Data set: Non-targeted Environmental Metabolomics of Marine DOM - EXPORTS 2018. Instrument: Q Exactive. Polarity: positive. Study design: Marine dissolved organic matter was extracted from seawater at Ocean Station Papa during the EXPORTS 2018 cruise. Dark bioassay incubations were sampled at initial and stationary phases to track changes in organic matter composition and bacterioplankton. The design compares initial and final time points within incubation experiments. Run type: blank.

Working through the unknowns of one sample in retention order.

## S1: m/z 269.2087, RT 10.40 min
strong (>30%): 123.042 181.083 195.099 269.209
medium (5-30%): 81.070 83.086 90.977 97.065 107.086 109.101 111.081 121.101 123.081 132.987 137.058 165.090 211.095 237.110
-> No formula scored well. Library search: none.

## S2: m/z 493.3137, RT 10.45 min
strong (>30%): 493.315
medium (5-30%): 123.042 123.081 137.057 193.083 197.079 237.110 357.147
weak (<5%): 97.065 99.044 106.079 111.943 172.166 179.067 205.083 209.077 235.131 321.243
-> [M+Na]+ of C26H46O7, probably CC(C)(C)CC(C)(C)c1ccc(OCCOCCOCCOCCOCCOCCO)cc1. Class: Benzene and substituted derivatives. Another ion of the same compound would help confirm this. Estimated probability 0.73.

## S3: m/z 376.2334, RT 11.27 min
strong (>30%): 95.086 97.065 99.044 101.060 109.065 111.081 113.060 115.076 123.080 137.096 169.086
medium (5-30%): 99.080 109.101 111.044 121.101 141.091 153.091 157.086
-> Best ion formula, uncertain: C18H34NO7+. Estimated probability 0.83.
